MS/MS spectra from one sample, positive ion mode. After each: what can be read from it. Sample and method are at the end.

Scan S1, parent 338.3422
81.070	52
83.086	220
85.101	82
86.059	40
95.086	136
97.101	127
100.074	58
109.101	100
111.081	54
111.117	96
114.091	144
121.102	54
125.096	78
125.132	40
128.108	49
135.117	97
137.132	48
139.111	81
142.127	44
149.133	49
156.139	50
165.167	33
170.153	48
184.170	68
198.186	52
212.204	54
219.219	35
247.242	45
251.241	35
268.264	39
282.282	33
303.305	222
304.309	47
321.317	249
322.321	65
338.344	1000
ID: Mass differences fit H2O + NH3 to 303.305. Small ions: 139.111 C9H15O+, 135.117 C10H15+, 125.096 C8H13O+, 121.102 C9H13+, 114.091 C6H12NO+, 111.117 C8H15+, 111.081 C7H11O+, 97.101 C7H13+, 95.086 C7H11+, 85.101 C6H13+, 83.086 C6H11+, 81.070 C6H9+. It comes off at 8.2 min.

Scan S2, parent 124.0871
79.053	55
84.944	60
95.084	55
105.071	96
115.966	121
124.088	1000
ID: Tentative composition C6H10N3+. It comes off at 8.3 min.

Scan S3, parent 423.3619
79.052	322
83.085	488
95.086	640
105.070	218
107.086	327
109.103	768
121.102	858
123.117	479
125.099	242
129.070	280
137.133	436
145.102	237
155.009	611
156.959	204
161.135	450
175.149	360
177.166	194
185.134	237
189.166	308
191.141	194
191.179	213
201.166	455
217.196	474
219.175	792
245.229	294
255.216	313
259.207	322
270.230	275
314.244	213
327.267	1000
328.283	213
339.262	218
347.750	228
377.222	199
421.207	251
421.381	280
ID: Small ions: 137.133 C10H17+, 129.070 C10H9+, 123.117 C9H15+, 105.070 C8H9+. It comes off at 8.1 min.

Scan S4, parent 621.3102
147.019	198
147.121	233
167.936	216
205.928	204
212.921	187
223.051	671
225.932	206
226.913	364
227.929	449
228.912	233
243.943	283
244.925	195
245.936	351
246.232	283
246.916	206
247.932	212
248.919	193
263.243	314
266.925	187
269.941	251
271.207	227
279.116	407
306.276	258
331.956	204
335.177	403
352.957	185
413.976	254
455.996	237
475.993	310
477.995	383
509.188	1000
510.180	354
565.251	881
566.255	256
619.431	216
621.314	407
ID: Ion formula C33H51O7P2+; adduct and structure open. A better scan would help confirm this. Some main peaks are unassigned, so the spectrum may be mixed. It comes off at 8.2 min.

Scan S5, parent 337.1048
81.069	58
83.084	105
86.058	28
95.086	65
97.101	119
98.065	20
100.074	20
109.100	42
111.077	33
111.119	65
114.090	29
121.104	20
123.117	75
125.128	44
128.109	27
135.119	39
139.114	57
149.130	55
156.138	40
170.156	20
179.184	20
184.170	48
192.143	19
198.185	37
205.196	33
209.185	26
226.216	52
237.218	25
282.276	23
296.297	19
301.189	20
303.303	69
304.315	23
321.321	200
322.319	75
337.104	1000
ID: Tentative composition C18H18NaO5+. A better scan would help confirm this. It comes off at 8.1 min.

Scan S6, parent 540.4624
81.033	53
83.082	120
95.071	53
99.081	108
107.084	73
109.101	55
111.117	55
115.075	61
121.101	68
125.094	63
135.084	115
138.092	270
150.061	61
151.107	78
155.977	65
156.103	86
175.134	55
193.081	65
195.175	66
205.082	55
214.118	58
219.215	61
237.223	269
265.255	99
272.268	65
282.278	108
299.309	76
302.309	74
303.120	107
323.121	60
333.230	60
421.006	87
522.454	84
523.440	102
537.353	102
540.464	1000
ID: Tentative composition C32H62NO5+. It comes off at 8.3 min.

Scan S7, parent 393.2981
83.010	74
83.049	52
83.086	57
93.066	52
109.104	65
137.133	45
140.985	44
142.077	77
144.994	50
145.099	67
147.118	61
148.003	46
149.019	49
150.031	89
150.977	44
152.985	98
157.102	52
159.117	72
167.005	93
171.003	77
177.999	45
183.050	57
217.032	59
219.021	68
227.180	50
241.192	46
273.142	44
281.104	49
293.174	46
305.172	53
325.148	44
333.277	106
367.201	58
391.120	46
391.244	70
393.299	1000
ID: Tentative composition C22H42NaO4+. Another ion of the same compound would help confirm this. It comes off at 8.1 min.

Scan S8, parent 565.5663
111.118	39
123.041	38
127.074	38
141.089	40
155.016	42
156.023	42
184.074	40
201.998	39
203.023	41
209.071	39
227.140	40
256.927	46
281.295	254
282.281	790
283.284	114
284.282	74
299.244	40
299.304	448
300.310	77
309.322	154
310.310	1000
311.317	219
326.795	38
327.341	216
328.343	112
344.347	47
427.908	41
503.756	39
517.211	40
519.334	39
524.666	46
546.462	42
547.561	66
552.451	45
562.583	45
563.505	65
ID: Ion formula C36H73N2O2+; adduct and structure open. A better scan would help confirm this. It comes off at 8.2 min.

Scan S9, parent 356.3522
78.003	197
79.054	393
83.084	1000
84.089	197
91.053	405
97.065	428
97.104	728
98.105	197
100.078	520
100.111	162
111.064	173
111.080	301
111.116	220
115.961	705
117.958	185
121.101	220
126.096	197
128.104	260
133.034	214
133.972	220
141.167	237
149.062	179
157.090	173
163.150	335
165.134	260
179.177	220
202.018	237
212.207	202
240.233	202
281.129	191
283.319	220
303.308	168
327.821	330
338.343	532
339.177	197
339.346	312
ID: Small ions: 121.101 C9H13+, 79.054 C6H7+. It comes off at 8.2 min.

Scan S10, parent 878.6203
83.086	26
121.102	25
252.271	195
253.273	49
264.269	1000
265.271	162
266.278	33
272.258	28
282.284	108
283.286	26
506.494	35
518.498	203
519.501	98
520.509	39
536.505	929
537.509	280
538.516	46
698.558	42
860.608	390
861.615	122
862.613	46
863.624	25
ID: A weak lead: Hex2Cer 34:1;O3, C46H87NO14, [M+H]+. Confidence 0.88. It comes off at 8.3 min.
Peak formulas, by exact mass: m/z 861.615 C46H87NO13+• | m/z 860.608 C46H86NO13+ (H2O lost) | m/z 698.558 C40H76NO8+ | m/z 536.505 C34H66NO3+ | m/z 264.269 C18H34N+

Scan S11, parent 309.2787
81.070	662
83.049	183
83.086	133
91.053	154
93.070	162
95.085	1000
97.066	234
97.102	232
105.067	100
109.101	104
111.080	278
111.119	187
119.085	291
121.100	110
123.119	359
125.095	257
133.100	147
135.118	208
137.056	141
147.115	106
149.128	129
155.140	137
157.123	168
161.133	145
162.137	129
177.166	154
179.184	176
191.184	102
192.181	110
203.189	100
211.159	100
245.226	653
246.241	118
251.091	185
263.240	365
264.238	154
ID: Likely the lipid FA 18:2 ethyl ester (C20H36O2, [M+H]+). Confidence 0.74. It comes off at 8.2 min.
Peak formulas, by exact mass: m/z 245.226 C18H29+ (C2H8O2 lost) | m/z 161.133 C12H17+ | m/z 135.118 C10H15+ | m/z 133.100 C10H13+ | m/z 119.085 C9H11+ | m/z 111.080 C7H11O+ | m/z 109.101 C8H13+ | m/z 95.085 C7H11+ | m/z 93.070 C7H9+ | m/z 83.086 C6H11+ | m/z 83.049 C5H7O+ | m/z 81.070 C6H9+

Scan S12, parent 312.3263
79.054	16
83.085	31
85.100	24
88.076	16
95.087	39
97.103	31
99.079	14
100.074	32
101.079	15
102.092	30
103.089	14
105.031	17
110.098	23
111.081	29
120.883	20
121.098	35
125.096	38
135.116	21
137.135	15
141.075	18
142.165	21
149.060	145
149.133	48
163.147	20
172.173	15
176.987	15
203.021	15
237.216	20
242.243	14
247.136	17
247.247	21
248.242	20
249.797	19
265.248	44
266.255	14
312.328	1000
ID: Tentative composition C20H42NO+. A better scan would help confirm this. It comes off at 8.1 min.

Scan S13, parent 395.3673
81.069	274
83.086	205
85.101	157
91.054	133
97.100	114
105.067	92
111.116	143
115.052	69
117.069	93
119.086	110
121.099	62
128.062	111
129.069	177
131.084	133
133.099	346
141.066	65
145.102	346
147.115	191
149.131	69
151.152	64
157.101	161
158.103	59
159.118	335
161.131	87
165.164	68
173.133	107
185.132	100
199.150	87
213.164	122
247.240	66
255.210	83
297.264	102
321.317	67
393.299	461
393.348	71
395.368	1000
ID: Tentative composition C29H47+. It comes off at 8.1 min.

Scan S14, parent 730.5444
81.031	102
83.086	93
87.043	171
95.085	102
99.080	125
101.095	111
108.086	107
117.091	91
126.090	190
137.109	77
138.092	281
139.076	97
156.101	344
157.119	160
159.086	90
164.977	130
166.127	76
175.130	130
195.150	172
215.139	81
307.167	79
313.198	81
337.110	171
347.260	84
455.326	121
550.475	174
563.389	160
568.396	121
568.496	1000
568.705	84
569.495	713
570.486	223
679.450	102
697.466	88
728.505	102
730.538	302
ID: Small ions: 156.101 C8H14NO2+, 117.091 C6H13O2+, 99.080 C6H11O+, 95.085 C7H11+, 83.086 C6H11+. It comes off at 8.2 min.

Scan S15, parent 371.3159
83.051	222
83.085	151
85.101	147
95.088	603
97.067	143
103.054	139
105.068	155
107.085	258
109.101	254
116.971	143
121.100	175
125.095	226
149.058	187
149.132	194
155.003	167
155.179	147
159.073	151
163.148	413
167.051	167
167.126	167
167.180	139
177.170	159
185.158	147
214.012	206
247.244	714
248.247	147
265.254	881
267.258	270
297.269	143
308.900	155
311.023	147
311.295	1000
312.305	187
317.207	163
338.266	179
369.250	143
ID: Tentative composition C22H43O4+. Some main peaks are unassigned, so the spectrum may be mixed. It comes off at 8.1 min.

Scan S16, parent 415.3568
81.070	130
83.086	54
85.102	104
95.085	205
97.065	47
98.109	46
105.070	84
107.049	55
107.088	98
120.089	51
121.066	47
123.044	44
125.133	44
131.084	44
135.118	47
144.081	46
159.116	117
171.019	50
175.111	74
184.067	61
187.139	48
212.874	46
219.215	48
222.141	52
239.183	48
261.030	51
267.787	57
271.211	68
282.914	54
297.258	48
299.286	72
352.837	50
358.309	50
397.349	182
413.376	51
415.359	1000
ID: Tentative composition C28H47O2+. A better scan would help confirm this. It comes off at 8.1 min.

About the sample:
Species: Homo sapiens
Acquired on: maXis
Preparation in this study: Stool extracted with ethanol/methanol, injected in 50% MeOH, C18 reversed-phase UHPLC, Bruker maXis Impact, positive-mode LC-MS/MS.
Extract: ethanol extraction
Material: stool
Recent antibiotic use: <1 week
Study: CMI - UVA Fecal Metabolomics 10.11.2018
Tags: CMI, GNPS, Fecal, Metabolomics
